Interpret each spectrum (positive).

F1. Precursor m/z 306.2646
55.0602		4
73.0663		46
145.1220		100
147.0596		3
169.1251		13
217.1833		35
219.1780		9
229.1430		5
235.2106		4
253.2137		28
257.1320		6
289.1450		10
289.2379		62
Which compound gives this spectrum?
Mass differences fit NH3 to 289.2379. Formula candidates: C16H36NO4+, score 0.63. The first would be C16H32O4 as [M+NH4]+. Assuming C16H36NO4+: fragment formulas: 289.2379 C16H33O4+, 145.1220 C8H17O2+, 73.0663 C4H9O+. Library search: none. Retention time: 1100 s.

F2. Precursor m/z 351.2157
138.0661		7
167.1050		6
223.0980		3
258.9590		4
259.2038		8 "C18H27O+ (loss of C2H4O4)"
259.2174		5
269.1872		9
277.1451		5 "C16H21O4+ (loss of C4H10O)"
287.2021		22 "C19H27O2+ (loss of CH2O2 + H2O)"
287.2277		5
305.1288		3
305.2231		9
315.1838		7
315.2010		3
333.2082		100 "C20H29O4+ (loss of H2O)"
Best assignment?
Ion C20H31O5+, likely [M+H]+ of C20H30O5; structure open. Retention time: 1094 s.
Chance of each structure for C20H30O5 [M+H]+: CC1C2=CC(=O)OC2(O)CC2C1C(O)CC1C(C)(CO)CCCC21C 0.12; other 0.88

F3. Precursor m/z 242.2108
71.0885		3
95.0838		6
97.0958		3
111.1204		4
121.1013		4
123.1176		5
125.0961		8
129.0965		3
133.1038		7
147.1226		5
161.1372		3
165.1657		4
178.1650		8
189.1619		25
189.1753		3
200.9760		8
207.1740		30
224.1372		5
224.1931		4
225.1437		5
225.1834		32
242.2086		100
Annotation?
Mass differences fit H2O + NH3 to 207.1740. Small ions: 123.1176 C9H15+. No formula scored well. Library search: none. Retention time: 1103 s.

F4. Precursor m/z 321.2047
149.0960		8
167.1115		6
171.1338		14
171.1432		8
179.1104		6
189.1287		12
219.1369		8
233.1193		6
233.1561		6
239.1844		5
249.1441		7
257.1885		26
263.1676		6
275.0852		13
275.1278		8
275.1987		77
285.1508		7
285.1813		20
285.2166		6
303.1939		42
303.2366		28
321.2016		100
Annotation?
Mass differences fit H2O to 303.1939, CH2O2 to 275.1987, CH2O2 + H2O to 257.1885. No formula scored well. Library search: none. Retention time: 1113 s.

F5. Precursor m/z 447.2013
129.0559		3
133.0661		100 "C9H9O+"
147.0660		4
279.1266		20
297.1334		8 "C15H21O6+"
341.0283		5
343.0171		32
359.2573		5
411.1907		6
429.0883		4
429.1870		7
429.3460		5
431.0858		8
Identity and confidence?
Ion C24H31O8+, likely [M+H]+ of C24H30O8; structure open. Retention time: 1102 s.

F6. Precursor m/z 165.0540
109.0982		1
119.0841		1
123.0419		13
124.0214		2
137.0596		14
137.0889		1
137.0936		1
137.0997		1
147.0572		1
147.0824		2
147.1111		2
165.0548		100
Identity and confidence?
Composition C9H9O3+; not identified further. This scan alone may not settle the call. Retention time: 1102 s.

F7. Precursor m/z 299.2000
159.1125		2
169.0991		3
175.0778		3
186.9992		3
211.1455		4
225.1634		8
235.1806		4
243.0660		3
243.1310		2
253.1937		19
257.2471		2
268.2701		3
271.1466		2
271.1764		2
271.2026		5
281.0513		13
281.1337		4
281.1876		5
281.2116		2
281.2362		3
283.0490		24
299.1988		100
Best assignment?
Ion formula probably C20H27O2+. Retention time: 1100 s.

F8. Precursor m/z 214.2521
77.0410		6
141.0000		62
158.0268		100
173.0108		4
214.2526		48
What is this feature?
Ion formula probably C14H32N+. Some main peaks are unassigned, so the spectrum may be mixed. Retention time: 1094 s.

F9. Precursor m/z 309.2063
105.0342		14 "C7H5O+"
131.0886		5
145.1046		4
149.0611		39 "C9H9O2+"
161.0620		24
161.0966		100 "C11H13O+"
175.1168		4
189.1319		5
193.1245		7 "C12H17O2+"
203.1048		44
219.1443		15
221.1155		23 "C13H17O3+ (loss of C5H12O)"
221.1511		19
227.1719		6
233.1517		10
237.1632		9 "C18H21+ (loss of H8O4)"
251.1594		4
255.1686		6
263.2109		13
273.1862		38 "C18H25O2+ (loss of 2 H2O)"
291.1970		31 "C18H27O3+ (loss of H2O)"
309.2065		63 "C18H29O4+ (precursor)"
What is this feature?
Ion C18H29O4+, likely [M+H]+ of C18H28O4; structure open. This scan alone may not settle the call. Retention time: 1099 s.
Chance of each structure for C18H28O4 [M+H]+: 9-L1-PhytoP (LMFA02030005), CCC1=C(C=CC(O)CCCCCCCC(=O)O)CCC1=O 0.11; CCC(O)C=CC1C=CC(=O)C1CCCCCCCC(=O)O 0.10; 9-A1-PhytoP, CCC1C=CC(=O)C1C=CC(O)CCCCCCCC(=O)O 0.08; 16-J1-PhytoP, CCC(O)C=CC1C(=O)C=CC1CCCCCCCC(=O)O 0.06; 16-B1-PhytoP (LMFA02030004), CCC(O)C=CC1=C(CCCCCCCC(=O)O)C(=O)CC1 0.06; other 0.59

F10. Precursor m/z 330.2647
81.0715		4 "C6H9+"
121.1019		10 "C9H13+"
135.1129		8
147.1205		7
149.1351		9
151.1089		6
161.1314		7 "C12H17+"
165.1216		11
171.1187		5 "C13H15+"
173.1324		9 "C13H17+"
191.1439		5
207.1747		5
209.1523		11
235.1694		5 "C15H23O2+ (loss of C3H13NO2)"
241.2045		13
259.2061		22 "C18H27O+ (loss of H9NO3)"
269.2680		5
277.2184		100 "C18H29O2+ (loss of 2 H2O + NH3)"
284.0046		6
289.0692		9
295.2280		28 "C18H31O3+ (loss of H2O + NH3)"
313.2392		13 "C18H33O4+ (loss of NH3)"
Annotation?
Ion C18H36NO4+, likely [M+NH4]+ of C18H32O4; structure open. Retention time: 1111 s.

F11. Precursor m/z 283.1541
119.0481		6 "C8H7O+"
127.0400		6 "C6H7O3+"
151.1130		5 "C10H15O+"
191.1091		6 "C12H15O2+ (loss of C3H8O3)"
205.1207		7
209.1144		17
233.1177		22 "C14H17O3+ (loss of CH6O2)"
251.1264		100 "C14H19O4+ (loss of CH4O)"
265.1346		3
265.1653		6
265.1857		6
265.2115		9
283.1537		68 "C15H23O5+ (precursor)"
Which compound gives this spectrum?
Ion C15H23O5+, likely [M+H]+ of C15H22O5; structure open. Retention time: 1103 s.

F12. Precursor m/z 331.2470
125.0981		5
139.1112		6 "C9H15O+"
153.1254		3
155.1064		6 "C9H15O2+"
163.1133		3
171.1055		8
179.1396		4
181.1258		9
199.1345		16 "C11H19O3+"
243.2293		4
249.2180		9
259.2043		9 "C18H27O+ (loss of H8O4)"
277.2161		49 "C18H29O2+ (loss of 3 H2O)"
278.2272		8
295.1574		8
295.2264		100 "C18H31O3+ (loss of 2 H2O)"
313.2184		5
331.2477		4 "C18H35O5+ (precursor)"
Best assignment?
Ion C18H35O5+, likely [M+H]+ of C18H34O5; structure open. Retention time: 1106 s.

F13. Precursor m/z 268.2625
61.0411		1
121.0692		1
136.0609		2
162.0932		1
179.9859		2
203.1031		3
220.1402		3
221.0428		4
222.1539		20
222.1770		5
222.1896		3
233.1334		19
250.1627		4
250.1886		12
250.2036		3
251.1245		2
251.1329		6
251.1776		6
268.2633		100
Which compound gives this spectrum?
Ion formula probably C17H34NO+. This ion alone may not settle the call. Retention time: 1096 s.

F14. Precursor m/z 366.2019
139.0502		9 "C6H7N2O2+"
207.1133		100 "C11H15N2O2+"
235.0256		6
235.1084		27 "C12H15N2O3+"
236.0510		6
237.0638		9
238.0735		4
264.0806		6
276.0855		6
278.0980		51
308.1082		13
320.2194		3
330.1344		5
348.1599		8
348.2634		3
Which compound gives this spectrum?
Ion formula probably C18H28N3O5+. Retention time: 1109 s.

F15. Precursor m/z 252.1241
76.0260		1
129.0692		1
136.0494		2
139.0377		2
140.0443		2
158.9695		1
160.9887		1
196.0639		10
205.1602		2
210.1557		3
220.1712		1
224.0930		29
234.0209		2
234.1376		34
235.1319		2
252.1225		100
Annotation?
Mass differences fit C2H4 to 224.0930, C4H8 to 196.0639. No formula scored well. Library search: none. Retention time: 1103 s.

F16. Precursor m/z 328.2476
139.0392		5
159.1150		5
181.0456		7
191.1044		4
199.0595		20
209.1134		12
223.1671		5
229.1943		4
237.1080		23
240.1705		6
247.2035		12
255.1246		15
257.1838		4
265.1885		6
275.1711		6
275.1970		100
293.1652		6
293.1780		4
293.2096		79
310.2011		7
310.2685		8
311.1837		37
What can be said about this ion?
Ion formula probably C18H34NO4+. This scan alone may not settle the call. Some main peaks are unassigned, so the spectrum may be mixed. Retention time: 1112 s.

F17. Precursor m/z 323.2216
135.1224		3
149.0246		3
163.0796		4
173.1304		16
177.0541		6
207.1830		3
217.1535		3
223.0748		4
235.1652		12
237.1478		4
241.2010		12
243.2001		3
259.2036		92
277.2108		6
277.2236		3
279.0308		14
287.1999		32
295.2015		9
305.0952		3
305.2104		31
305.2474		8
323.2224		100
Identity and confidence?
Mass differences fit H2O to 305.2104, 2 H2O to 287.1999. No formula scored well. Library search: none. Retention time: 1108 s.

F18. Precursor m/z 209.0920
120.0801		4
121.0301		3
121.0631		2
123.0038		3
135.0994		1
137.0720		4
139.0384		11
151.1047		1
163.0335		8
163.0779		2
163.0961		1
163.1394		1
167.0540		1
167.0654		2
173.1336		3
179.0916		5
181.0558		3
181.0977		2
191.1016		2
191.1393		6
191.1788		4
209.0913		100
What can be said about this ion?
Ion formula probably C10H13N2O3+. Retention time: 1103 s.

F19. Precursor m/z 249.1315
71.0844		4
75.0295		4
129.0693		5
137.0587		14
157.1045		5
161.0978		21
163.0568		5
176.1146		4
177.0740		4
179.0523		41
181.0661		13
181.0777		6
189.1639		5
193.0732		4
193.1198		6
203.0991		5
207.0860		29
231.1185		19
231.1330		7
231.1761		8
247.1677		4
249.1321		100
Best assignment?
Mass differences fit C3H6 to 207.0860. Formula candidates: C15H21OS+, score 0.55. Assuming C15H21OS+: fragments: 231.1185 C15H19S+, 207.0860 C12H15OS+, 189.1639 C14H21+, 179.0523 C10H11OS+, 177.0740 C11H13S+, 163.0568 C10H11S+, 161.0978 C11H13O+, 157.1045 C9H17S+, 129.0693 C10H9+, 71.0844 C5H11+. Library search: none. Retention time: 1098 s.

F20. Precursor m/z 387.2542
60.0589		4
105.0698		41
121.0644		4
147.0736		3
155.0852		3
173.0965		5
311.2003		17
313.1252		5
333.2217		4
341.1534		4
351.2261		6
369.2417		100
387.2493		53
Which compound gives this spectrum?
Formula candidates: C24H35O4+, score 0.92. The first would be C24H34O4 as [M+H]+. Assuming C24H35O4+: fragment formulas: 369.2417 C24H33O3+, 333.2217 C24H29O+, 311.2003 C21H27O2+, 173.0965 C12H13O+, 105.0698 C8H9+. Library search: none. Retention time: 1097 s.

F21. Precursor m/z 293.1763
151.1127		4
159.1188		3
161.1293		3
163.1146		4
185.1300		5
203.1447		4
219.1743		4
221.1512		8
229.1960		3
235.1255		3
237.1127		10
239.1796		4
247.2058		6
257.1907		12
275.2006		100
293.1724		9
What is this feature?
Composition C17H25O4+; not identified further. This scan alone may not settle the call. Some main peaks are unassigned, so the spectrum may be mixed. Retention time: 1107 s.

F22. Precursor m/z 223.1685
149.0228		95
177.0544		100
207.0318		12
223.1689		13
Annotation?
Ion formula probably C14H23O2+. This scan alone may not settle the call. Some main peaks are unassigned, so the spectrum may be mixed. Retention time: 1112 s.

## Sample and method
MS platform: TripleTOF 5600
Method: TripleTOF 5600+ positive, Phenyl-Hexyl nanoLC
Run type: pooled QC
Dataset: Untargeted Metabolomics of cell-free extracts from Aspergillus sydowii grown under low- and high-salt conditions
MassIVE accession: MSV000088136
